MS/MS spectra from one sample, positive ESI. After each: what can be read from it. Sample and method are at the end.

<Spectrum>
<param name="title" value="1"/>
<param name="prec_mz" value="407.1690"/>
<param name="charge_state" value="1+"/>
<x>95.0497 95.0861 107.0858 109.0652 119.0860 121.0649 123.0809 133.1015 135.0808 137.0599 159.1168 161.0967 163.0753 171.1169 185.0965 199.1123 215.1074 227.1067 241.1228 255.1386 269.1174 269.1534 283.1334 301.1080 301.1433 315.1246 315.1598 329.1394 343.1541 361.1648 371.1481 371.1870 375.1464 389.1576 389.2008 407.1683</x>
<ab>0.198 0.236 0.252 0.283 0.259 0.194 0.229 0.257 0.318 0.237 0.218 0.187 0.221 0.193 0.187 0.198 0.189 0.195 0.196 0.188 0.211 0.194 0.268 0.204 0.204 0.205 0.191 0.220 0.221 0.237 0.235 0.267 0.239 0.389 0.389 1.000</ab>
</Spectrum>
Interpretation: Ion formula probably C21H27O8+. RT = 4.0 min.
Fragment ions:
  95.0497 C6H7O+
  95.0861 C7H11+
  107.0858 C8H11+
  109.0652 C7H9O+
  119.0860 C9H11+
  121.0649 C8H9O+
  123.0809 C8H11O+
  133.1015 C10H13+
  135.0808 C9H11O+
  137.0599 C8H9O2+
  159.1168 C12H15+
  161.0967 C11H13O+
  163.0753 C10H11O2+
  171.1169 C13H15+
  185.0965 C13H13O+
  199.1123 C14H15O+
  215.1074 C14H15O2+
  227.1067 C15H15O2+
  241.1228 C16H17O2+
  255.1386 C17H19O2+
  269.1174 C17H17O3+
  269.1534 C18H21O2+
  283.1334 C18H19O3+
  301.1080 C17H17O5+
  301.1433 C18H21O4+
  315.1246 C18H19O5+ (C3H8O3 lost)
  315.1598 C19H23O4+ (C2H4O4 lost)
  329.1394 C19H21O5+ (C2H6O3 lost)
  343.1541 C20H23O5+ (CH2O2 + H2O lost)
  361.1648 C20H25O6+ (CH2O2 lost)
  371.1481 C21H23O6+ (2 H2O lost)
  375.1464 C20H23O7+ (CH4O lost)
  407.1683 precursor

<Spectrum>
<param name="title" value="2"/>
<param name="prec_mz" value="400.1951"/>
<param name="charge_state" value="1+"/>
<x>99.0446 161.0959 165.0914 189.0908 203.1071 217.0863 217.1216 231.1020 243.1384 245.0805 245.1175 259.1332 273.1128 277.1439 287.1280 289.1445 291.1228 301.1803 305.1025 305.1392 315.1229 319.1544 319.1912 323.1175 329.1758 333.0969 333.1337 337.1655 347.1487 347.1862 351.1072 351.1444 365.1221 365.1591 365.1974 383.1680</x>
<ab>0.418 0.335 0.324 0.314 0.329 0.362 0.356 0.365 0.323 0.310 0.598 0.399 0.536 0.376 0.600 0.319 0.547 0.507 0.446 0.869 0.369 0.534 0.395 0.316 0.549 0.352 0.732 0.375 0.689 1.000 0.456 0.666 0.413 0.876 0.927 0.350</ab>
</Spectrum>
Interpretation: Likely formula C19H26O8 ([M+NH4]+, ion C19H30NO8+). RT = 4.0 min.
Fragment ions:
  99.0446 C5H7O2+
  161.0959 C11H13O+
  165.0914 C10H13O2+
  189.0908 C12H13O2+
  203.1071 C13H15O2+
  217.0863 C13H13O3+
  217.1216 C14H17O2+
  243.1384 C16H19O2+
  259.1332 C16H19O3+
  273.1128 C16H17O4+
  277.1439 C16H21O4+
  287.1280 C17H19O4+
  289.1445 C17H21O4+
  291.1228 C16H19O5+
  305.1025 C16H17O6+ (C3H13NO2 lost)
  305.1392 C17H21O5+ (C2H9NO3 lost)
  315.1229 C18H19O5+ (CH11NO3 lost)
  319.1544 C18H23O5+ (CH7NO3 lost)
  333.1337 C18H21O6+ (CH9NO2 lost)
  337.1655 C18H25O6+ (CH5NO2 lost)
  347.1487 C19H23O6+ (2 H2O + NH3 lost)
  351.1444 C18H23O7+ (CH7NO lost)
  365.1591 C19H25O7+ (H2O + NH3 lost)

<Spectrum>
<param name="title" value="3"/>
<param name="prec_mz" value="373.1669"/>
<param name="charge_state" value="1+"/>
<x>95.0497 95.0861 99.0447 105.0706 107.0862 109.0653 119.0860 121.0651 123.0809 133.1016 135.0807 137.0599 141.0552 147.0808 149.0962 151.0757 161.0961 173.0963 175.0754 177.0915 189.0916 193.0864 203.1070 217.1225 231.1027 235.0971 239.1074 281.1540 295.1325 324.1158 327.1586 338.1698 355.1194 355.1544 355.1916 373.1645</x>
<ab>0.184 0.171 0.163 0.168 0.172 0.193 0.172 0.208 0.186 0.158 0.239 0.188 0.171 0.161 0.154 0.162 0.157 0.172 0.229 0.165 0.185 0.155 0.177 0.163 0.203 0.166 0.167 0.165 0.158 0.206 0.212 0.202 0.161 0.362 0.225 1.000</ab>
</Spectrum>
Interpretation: Ion formula probably C21H25O6+. A better scan would help confirm this. RT = 4.0 min.
Fragment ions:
  95.0497 C6H7O+
  95.0861 C7H11+
  99.0447 C5H7O2+
  105.0706 C8H9+
  107.0862 C8H11+
  109.0653 C7H9O+
  119.0860 C9H11+
  121.0651 C8H9O+
  123.0809 C8H11O+
  133.1016 C10H13+
  135.0807 C9H11O+
  137.0599 C8H9O2+
  141.0552 C7H9O3+
  147.0808 C10H11O+
  149.0962 C10H13O+
  151.0757 C9H11O2+
  161.0961 C11H13O+
  173.0963 C12H13O+
  175.0754 C11H11O2+
  177.0915 C11H13O2+
  189.0916 C12H13O2+
  193.0864 C11H13O3+
  203.1070 C13H15O2+
  217.1225 C14H17O2+
  231.1027 C14H15O3+
  235.0971 C13H15O4+
  239.1074 C16H15O2+
  281.1540 C19H21O2+ (C2H4O4 lost)
  295.1325 C19H19O3+ (C2H6O3 lost)
  327.1586 C20H23O4+ (CH2O2 lost)
  355.1544 C21H23O5+ (H2O lost)
  373.1645 precursor

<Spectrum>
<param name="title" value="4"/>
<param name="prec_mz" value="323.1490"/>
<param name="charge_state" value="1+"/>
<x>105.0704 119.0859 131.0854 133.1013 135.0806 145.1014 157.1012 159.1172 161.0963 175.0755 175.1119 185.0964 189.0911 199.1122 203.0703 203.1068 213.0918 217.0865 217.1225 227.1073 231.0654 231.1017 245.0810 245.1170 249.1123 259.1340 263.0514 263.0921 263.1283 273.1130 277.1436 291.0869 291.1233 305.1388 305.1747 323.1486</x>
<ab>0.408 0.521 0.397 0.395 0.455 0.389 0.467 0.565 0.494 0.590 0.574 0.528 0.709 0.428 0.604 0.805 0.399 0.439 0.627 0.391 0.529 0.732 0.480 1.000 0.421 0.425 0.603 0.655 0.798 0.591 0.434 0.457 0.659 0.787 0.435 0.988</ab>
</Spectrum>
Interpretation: Likely formula C17H22O6 ([M+H]+, ion C17H23O6+). RT = 4.1 min.
Fragment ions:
  105.0704 C8H9+
  119.0859 C9H11+
  131.0854 C10H11+
  133.1013 C10H13+
  135.0806 C9H11O+
  145.1014 C11H13+
  157.1012 C12H13+
  159.1172 C12H15+
  161.0963 C11H13O+
  175.0755 C11H11O2+
  175.1119 C12H15O+
  185.0964 C13H13O+
  189.0911 C12H13O2+
  199.1122 C14H15O+
  203.0703 C12H11O3+
  203.1068 C13H15O2+
  213.0918 C14H13O2+
  217.0865 C13H13O3+
  217.1225 C14H17O2+
  227.1073 C15H15O2+ (C2H8O4 lost)
  231.1017 C14H15O3+ (C3H8O3 lost)
  245.0810 C14H13O4+ (C3H10O2 lost)
  245.1170 C15H17O3+ (C2H6O3 lost)
  249.1123 C14H17O4+ (C3H6O2 lost)
  259.1340 C16H19O3+ (CH2O2 + H2O lost)
  263.0921 C14H15O5+ (C3H8O lost)
  263.1283 C15H19O4+ (C2H4O2 lost)
  273.1130 C16H17O4+ (CH6O2 lost)
  277.1436 C16H21O4+ (CH2O2 lost)
  291.1233 C16H19O5+ (CH4O lost)
  305.1388 C17H21O5+ (H2O lost)
  323.1486 precursor

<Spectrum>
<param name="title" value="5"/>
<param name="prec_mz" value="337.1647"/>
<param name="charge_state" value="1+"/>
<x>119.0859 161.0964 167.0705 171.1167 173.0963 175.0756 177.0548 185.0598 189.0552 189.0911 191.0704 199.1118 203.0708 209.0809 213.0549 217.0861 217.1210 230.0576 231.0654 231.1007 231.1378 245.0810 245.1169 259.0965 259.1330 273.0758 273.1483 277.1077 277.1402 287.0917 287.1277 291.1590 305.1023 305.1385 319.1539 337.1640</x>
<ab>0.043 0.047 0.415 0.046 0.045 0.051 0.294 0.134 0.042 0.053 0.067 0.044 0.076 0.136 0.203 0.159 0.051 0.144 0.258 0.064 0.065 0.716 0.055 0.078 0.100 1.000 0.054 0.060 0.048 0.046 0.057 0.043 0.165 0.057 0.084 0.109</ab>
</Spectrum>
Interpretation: Reads as calcium adduct ion (CaC12H29N2O6+). RT = 4.1 min

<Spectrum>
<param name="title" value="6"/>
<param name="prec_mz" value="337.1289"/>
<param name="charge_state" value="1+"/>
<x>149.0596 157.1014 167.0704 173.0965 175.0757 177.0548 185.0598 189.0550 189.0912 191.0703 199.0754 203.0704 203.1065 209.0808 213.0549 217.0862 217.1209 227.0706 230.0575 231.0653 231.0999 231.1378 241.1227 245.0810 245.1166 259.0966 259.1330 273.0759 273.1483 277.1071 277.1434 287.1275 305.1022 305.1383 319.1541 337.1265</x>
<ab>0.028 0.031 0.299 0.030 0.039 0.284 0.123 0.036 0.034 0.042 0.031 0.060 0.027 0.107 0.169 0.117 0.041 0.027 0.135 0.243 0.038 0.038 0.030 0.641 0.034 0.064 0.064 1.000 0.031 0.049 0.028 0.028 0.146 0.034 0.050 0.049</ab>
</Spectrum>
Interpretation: Likely formula C17H20O7 ([M+H]+, ion C17H21O7+). RT = 4.1 min.
Fragment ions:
  167.0704 C9H11O3+
  177.0548 C10H9O3+
  185.0598 C12H9O2+
  191.0703 C11H11O3+
  203.0704 C12H11O3+
  209.0808 C11H13O4+
  217.0862 C13H13O3+
  230.0575 C13H10O4+•
  231.0653 C13H11O4+
  245.0810 C14H13O4+ (C3H8O3 lost)
  259.0966 C15H15O4+ (C2H6O3 lost)
  259.1330 C16H19O3+ (CH2O4 lost)
  273.0759 C15H13O5+ (C2H8O2 lost)
  277.1071 C15H17O5+ (C2H4O2 lost)
  305.1022 C16H17O6+ (CH4O lost)
  337.1265 precursor

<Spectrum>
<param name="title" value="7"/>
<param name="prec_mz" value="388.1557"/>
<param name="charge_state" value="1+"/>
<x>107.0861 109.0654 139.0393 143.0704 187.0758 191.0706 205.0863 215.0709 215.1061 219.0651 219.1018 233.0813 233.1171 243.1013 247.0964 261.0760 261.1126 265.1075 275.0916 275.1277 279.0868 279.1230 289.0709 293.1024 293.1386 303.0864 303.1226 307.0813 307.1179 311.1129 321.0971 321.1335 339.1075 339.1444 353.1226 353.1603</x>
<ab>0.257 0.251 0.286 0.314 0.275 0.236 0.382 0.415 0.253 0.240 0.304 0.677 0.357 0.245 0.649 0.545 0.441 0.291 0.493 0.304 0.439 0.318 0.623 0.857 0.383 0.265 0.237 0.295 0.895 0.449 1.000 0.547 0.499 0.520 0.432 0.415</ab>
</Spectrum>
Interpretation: Reads as metal adduct ion. RT = 4.1 min

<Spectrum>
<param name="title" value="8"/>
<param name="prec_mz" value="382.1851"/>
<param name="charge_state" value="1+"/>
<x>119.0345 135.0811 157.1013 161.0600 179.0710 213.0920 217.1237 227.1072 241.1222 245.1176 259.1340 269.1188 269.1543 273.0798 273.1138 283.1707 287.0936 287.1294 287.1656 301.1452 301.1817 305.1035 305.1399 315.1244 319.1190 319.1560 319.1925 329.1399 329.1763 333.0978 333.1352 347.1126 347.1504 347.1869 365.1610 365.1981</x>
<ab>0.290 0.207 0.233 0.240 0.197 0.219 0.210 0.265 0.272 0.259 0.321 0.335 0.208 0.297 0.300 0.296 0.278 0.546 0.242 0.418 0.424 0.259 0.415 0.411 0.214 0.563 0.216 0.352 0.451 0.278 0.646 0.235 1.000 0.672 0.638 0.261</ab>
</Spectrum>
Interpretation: Ion formula probably C19H28NO7+. Another ion of the same compound would help confirm this. RT = 4.1 min.
Fragment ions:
  119.0345 C4H7O4+
  135.0811 C9H11O+
  157.1013 C12H13+
  161.0600 C10H9O2+
  179.0710 C10H11O3+
  217.1237 C14H17O2+
  241.1222 C16H17O2+
  245.1176 C15H17O3+
  259.1340 C16H19O3+
  269.1188 C17H17O3+
  269.1543 C18H21O2+
  273.1138 C16H17O4+
  287.0936 C16H15O5+ (C3H13NO2 lost)
  287.1294 C17H19O4+ (C2H9NO3 lost)
  287.1656 C18H23O3+ (CH5NO4 lost)
  301.1452 C18H21O4+ (CH7NO3 lost)
  305.1035 C16H17O6+ (C3H11NO lost)
  305.1399 C17H21O5+ (C2H7NO2 lost)
  315.1244 C18H19O5+ (CH9NO2 lost)
  319.1190 C17H19O6+ (C2H9NO lost)
  319.1560 C18H23O5+ (CH5NO2 lost)
  329.1399 C19H21O5+ (2 H2O + NH3 lost)
  333.1352 C18H21O6+ (CH7NO lost)
  347.1504 C19H23O6+ (H2O + NH3 lost)
  365.1610 C19H25O7+ (NH3 lost)

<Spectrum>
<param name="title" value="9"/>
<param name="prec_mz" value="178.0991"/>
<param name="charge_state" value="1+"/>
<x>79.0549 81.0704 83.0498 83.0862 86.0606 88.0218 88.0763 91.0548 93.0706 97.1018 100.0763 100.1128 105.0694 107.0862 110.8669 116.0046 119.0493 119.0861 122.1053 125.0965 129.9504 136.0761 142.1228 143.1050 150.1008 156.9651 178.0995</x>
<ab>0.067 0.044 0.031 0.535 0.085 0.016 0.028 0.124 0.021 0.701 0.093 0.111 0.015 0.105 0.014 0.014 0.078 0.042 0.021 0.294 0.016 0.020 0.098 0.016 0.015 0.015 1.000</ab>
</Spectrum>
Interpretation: [M+H]+ of C8H16ClNO; best candidate, uncertain: 8-chlorooctanamide, NC(=O)CCCCCCCCl. Class: Fatty Acyls. RT = 4.2 min.
Fragment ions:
  79.0549 C6H7+ (C2H10ClNO lost)
  81.0704 C6H9+ (C2H8ClNO lost)
  83.0498 C5H7O+ (C3H10ClN lost)
  83.0862 C6H11+ (C2H6ClNO lost)
  86.0606 C4H8NO+ (C4H9Cl lost)
  88.0763 C4H10NO+ (C4H7Cl lost)
  97.1018 C7H13+ (CH4ClNO lost)
  100.0763 C5H10NO+ (C3H7Cl lost)
  100.1128 C6H14N+ (C2H3ClO lost)
  142.1228 C8H16NO+ (HCl lost)
  178.0995 precursor
Candidates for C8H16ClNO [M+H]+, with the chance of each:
  8-chlorooctanamide, NC(=O)CCCCCCCCl: 0.63
  something else: 0.37

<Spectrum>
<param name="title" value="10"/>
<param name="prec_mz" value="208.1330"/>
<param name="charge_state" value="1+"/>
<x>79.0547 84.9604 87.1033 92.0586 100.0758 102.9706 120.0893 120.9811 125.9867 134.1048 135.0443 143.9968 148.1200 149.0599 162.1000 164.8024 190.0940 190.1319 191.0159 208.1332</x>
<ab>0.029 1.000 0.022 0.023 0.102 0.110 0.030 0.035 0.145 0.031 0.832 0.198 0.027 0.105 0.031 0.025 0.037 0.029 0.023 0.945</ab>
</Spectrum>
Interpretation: Composition C12H18NO2+; not identified further. RT = 4.2 min

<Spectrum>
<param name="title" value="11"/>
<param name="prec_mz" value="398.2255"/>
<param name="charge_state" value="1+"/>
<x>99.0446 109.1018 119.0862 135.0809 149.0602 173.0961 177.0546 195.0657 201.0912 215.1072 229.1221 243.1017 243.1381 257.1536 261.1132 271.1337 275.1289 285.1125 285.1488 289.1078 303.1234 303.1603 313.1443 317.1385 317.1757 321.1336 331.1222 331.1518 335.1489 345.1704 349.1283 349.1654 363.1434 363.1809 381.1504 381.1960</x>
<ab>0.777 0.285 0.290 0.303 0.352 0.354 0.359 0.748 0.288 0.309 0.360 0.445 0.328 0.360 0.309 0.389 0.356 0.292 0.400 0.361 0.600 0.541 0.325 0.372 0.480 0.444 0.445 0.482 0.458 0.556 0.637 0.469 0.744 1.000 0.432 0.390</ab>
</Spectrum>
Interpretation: By mass alone: 119.0862 C9H11+, 109.1018 C8H13+. RT = 4.2 min

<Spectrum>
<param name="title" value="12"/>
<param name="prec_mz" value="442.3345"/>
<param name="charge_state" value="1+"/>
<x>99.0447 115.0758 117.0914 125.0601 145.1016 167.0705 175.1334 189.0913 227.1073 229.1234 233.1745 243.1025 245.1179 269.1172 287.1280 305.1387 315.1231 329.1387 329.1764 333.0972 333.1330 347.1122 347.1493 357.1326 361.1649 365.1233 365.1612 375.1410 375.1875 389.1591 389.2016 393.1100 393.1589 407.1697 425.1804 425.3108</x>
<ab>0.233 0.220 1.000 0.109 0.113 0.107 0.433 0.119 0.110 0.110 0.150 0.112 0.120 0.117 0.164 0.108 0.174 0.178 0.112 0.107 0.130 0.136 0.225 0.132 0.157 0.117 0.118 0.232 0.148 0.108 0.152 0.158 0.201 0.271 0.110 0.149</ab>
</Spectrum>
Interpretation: Likely PPG (7), CC(O)COC(C)COC(C)COC(C)COC(C)COC(C)COC(C)CO or a close isomer (C21H44O8, [M+NH4]+). Much of the strong signal is not assigned to this ion. RT = 4.3 min

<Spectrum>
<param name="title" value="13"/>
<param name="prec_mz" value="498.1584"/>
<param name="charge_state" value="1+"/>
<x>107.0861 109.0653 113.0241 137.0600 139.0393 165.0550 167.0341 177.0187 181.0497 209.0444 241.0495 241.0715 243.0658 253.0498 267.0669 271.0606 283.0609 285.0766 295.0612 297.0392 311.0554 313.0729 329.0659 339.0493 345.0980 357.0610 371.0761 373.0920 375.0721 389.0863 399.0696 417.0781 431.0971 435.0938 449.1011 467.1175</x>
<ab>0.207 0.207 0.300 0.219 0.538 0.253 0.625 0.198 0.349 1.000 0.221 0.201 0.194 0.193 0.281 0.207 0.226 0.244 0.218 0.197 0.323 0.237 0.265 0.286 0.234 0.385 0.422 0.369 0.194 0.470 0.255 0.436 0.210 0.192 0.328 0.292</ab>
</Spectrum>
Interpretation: Formula candidates: C20H29NNaO12+ (score 0.21, explains 91%). Mass differences fit CH5N to 467.1175. By mass alone: 113.0241 C5H5O3+, 107.0861 C8H11+. RT = 4.3 min

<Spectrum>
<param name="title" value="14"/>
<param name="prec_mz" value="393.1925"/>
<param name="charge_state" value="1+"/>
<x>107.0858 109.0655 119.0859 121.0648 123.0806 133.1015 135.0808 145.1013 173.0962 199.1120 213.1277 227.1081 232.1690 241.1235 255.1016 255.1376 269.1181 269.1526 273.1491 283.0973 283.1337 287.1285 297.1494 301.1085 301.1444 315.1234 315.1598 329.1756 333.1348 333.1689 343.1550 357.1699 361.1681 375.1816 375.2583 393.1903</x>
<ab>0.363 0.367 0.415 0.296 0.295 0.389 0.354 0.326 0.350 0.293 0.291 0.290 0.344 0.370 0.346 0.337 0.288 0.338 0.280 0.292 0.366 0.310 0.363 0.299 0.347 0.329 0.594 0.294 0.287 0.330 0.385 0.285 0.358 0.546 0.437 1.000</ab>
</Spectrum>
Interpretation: Ion formula probably C21H29O7+. RT = 4.3 min.
Fragment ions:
  107.0858 C8H11+
  109.0655 C7H9O+
  119.0859 C9H11+
  121.0648 C8H9O+
  123.0806 C8H11O+
  133.1015 C10H13+
  135.0808 C9H11O+
  145.1013 C11H13+
  173.0962 C12H13O+
  199.1120 C14H15O+
  213.1277 C15H17O+
  227.1081 C15H15O2+
  241.1235 C16H17O2+
  255.1376 C17H19O2+
  269.1526 C18H21O2+
  273.1491 C17H21O3+
  283.1337 C18H19O3+
  287.1285 C17H19O4+
  297.1494 C19H21O3+ (C2H8O4 lost)
  301.1444 C18H21O4+ (C3H8O3 lost)
  315.1234 C18H19O5+ (C3H10O2 lost)
  315.1598 C19H23O4+ (C2H6O3 lost)
  329.1756 C20H25O4+ (CH2O2 + H2O lost)
  333.1348 C18H21O6+ (C3H8O lost)
  333.1689 C19H25O5+ (C2H4O2 lost)
  343.1550 C20H23O5+ (CH6O2 lost)
  357.1699 C21H25O5+ (2 H2O lost)
  361.1681 C20H25O6+ (CH4O lost)
  375.1816 C21H27O6+ (H2O lost)
  393.1903 precursor

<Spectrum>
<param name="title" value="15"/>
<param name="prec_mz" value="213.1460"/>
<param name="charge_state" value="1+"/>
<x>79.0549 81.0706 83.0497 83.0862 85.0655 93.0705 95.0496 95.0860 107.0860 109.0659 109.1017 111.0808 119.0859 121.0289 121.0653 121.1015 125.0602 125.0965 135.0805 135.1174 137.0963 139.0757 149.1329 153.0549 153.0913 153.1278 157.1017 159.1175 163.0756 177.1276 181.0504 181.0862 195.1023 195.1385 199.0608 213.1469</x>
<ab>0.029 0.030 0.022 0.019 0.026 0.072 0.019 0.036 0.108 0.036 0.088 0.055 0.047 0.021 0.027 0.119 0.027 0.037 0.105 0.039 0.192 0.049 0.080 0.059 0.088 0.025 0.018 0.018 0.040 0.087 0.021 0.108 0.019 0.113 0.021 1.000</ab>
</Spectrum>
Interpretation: Unknown. RT = 4.3 min

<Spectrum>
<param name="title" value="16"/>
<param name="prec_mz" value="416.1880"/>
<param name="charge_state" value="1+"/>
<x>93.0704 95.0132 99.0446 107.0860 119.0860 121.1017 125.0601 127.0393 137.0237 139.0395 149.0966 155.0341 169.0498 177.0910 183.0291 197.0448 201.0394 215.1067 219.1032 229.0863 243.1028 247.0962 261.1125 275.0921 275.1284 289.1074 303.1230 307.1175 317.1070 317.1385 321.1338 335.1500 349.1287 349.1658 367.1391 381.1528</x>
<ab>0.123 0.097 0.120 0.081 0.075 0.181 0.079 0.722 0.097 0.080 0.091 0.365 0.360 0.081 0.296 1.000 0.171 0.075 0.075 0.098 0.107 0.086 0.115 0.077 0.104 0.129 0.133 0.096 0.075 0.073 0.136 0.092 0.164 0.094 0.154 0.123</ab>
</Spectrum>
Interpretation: Formula candidates: C17H31NNaO9+ (score 0.11, explains 100%). Mass differences fit H2O + NH3 to 381.1528. By mass alone: 121.1017 C9H13+, 119.0860 C9H11+, 107.0860 C8H11+, 95.0132 C5H3O2+, 93.0704 C7H9+. RT = 4.3 min

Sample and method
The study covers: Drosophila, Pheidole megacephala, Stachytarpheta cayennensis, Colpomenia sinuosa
MS platform: Q Exactive
Material: seawater dissolved organic matter
Extract: methanol (100%)
Method: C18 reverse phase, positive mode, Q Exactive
Latitude and longitude as deposited: 21.62 N, 158.02 W
Study: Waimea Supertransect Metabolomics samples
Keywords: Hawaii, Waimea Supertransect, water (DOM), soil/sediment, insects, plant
